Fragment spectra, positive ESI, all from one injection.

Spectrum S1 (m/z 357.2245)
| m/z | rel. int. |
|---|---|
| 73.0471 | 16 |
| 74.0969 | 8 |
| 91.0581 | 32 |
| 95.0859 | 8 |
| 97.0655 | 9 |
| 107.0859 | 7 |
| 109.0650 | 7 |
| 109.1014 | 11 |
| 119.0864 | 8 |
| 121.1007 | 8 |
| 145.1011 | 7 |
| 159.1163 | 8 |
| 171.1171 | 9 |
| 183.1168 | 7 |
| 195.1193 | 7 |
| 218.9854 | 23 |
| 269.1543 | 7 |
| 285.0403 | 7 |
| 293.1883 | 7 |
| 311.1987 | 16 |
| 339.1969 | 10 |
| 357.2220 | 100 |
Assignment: Small ions: 171.1171 C13H15+, 145.1011 C11H13+, 109.1014 C8H13+, 109.0650 C7H9O+, 107.0859 C8H11+, 95.0859 C7H11+, 74.0969 C4H12N+. It comes off at 458 s.

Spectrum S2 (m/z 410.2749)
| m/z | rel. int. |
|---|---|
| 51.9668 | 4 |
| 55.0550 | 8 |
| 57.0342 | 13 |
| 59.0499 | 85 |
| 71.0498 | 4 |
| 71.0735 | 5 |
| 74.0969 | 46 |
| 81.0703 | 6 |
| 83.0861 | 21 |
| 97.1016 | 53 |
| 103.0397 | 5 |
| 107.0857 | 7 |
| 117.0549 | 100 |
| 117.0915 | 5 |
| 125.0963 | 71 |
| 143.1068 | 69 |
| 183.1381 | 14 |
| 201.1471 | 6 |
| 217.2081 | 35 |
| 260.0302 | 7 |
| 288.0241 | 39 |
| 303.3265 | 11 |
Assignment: Tentative composition C19H40NO8+. It comes off at 460 s.
Annotated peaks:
- 55.0550 = C4H7+
- 57.0342 = C3H5O+
- 59.0499 = C3H7O+
- 71.0498 = C4H7O+
- 81.0703 = C6H9+
- 83.0861 = C6H11+
- 97.1016 = C7H13+
- 103.0397 = C4H7O3+
- 107.0857 = C8H11+
- 117.0549 = C5H9O3+
- 117.0915 = C6H13O2+
- 125.0963 = C8H13O+
- 143.1068 = C8H15O2+
- 183.1381 = C11H19O2+

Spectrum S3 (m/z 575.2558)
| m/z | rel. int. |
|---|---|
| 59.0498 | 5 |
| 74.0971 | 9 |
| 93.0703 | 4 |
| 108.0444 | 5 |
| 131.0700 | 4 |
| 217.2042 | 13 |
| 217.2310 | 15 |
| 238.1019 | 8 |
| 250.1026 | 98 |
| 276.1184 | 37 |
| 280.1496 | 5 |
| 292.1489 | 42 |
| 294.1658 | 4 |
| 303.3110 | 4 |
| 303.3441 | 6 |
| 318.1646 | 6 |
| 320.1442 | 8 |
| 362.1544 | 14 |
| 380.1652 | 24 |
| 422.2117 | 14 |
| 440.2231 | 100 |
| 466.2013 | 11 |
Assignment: Likely para-Hydroxyatorvastatin, CC(C)c1c(C(=O)Nc2ccc(O)cc2)c(-c2ccccc2)c(-c2ccc(F)cc2)n1CCC(O)CC(O)CC(=O)O or a close isomer (C33H35FN2O6, [M+H]+). Class: Pyrroles. It comes off at 464 s.
Ranked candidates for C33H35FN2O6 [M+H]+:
- 39% para-Hydroxyatorvastatin, CC(C)c1c(C(=O)Nc2ccc(O)cc2)c(-c2ccccc2)c(-c2ccc(F)cc2)n1CCC(O)CC(O)CC(=O)O
- 29% ortho-Hydroxyatorvastatin, CC(C)c1c(C(=O)Nc2ccccc2O)c(-c2ccccc2)c(-c2ccc(F)cc2)n1CCC(O)CC(O)CC(=O)O
- 3% CC(C)c1c(C(=O)Nc2cccc(O)c2)c(-c2ccccc2)c(-c2ccc(F)cc2)n1CCC(O)CC(O)CC(=O)O
- 29% not listed
Annotated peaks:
- 59.0498 = C3H7O+
- 74.0971 = C4H12N+
- 108.0444 = C6H6NO+
- 131.0700 = C6H11O3+
- 250.1026 = C17H13FN+
- 276.1184 = C19H15FN+
- 280.1496 = C19H19FN+
- 294.1658 = C20H21FN+
- 362.1544 = C26H20NO+
- 422.2117 = C29H28NO2+
- 466.2013 = C30H28NO4+

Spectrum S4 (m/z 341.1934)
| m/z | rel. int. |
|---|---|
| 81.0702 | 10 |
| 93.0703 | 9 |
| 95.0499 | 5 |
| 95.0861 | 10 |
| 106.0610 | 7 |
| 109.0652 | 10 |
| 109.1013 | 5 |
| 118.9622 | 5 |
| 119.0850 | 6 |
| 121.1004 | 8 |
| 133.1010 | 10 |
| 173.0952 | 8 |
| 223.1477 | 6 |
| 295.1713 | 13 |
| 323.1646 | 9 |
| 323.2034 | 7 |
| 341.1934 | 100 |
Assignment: Tentative composition C22H29OS+. It comes off at 466 s.
Annotated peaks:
- 81.0702 = C6H9+
- 93.0703 = C7H9+
- 95.0499 = C6H7O+
- 95.0861 = C7H11+
- 109.0652 = C7H9O+
- 109.1013 = C8H13+
- 119.0850 = C9H11+
- 121.1004 = C9H13+
- 133.1010 = C10H13+
- 223.1477 = C17H19+
- 341.1934 = C22H29OS+ precursor

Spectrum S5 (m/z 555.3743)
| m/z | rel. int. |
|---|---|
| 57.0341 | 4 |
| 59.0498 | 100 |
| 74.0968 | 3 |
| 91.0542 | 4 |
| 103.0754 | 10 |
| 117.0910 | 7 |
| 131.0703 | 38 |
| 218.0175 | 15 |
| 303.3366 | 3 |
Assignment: Ion C27H55O11+, likely [M+H]+ of C27H54O11; structure open. It comes off at 467 s.
Ranked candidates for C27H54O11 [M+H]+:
- 15% CC(O)COC(C)COC(C)COC(C)COC(C)COC(C)COC(C)COC(C)COCCC(=O)O
- 15% CC(O)COC(C)COC(C)COC(C)C(=O)OC(C)COC(C)COC(C)COC(C)COC(C)CO
- 14% CC(O)COC(C)COC(C)COC(C)COC(C)COC(C)COC(C)COC(C)COC(C)C(=O)O (in silico)
- 56% not listed
Annotated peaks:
- 57.0341 = C3H5O+
- 59.0498 = C3H7O+
- 103.0754 = C5H11O2+
- 117.0910 = C6H13O2+
- 131.0703 = C6H11O3+

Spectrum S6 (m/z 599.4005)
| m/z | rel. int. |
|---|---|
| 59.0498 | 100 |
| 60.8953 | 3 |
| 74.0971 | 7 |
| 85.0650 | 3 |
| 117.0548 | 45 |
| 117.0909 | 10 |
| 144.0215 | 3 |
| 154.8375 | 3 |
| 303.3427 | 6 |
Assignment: Tentative composition C29H59O12+. Another ion of the same compound would help confirm this. It comes off at 475 s.
Annotated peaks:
- 59.0498 = C3H7O+
- 117.0548 = C5H9O3+
- 117.0909 = C6H13O2+

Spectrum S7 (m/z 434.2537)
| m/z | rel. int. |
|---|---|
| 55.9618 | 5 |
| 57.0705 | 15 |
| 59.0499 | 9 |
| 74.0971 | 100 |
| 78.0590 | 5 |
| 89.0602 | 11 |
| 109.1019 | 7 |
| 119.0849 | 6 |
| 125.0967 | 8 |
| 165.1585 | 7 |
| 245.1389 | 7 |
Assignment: Tentative composition C24H36NO6+. It comes off at 477 s.
Annotated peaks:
- 57.0705 = C4H9+
- 59.0499 = C3H7O+
- 74.0971 = C4H12N+
- 109.1019 = C8H13+
- 119.0849 = C9H11+
- 125.0967 = C8H13O+
- 245.1389 = C12H21O5+

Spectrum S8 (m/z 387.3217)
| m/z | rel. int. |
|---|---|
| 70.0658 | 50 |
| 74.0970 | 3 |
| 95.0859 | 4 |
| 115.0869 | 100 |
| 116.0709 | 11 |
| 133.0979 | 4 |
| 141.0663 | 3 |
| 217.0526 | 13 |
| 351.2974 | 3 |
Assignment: Tentatively 3-hydroxyhexadecanoyl ornithine, CCCCCCCCCCCCCC(O)CC(=O)NC(CCCN)C(=O)O or a related isomer (C21H42N2O4, [M+H]+). Class: Carboxylic acids and derivatives. It comes off at 480 s.
Ranked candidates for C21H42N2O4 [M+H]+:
- 54% 3-hydroxyhexadecanoyl ornithine, CCCCCCCCCCCCCC(O)CC(=O)NC(CCCN)C(=O)O
- 46% not listed
Annotated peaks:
- 70.0658 = C4H8N+
- 115.0869 = C5H11N2O+
- 116.0709 = C5H10NO2+

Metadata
Source given for the study: environmental samples
Acquired on: Q Exactive HF
Preparation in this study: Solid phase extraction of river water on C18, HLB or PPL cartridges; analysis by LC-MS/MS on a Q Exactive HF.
Sample metadata: material: river water dissolved organic matter; extract: HLB solid phase extraction
Data set: Optimization of Solid Phase Extraction for non-targeted LC-MS/MS analysis of river dissolved organic matter
MassIVE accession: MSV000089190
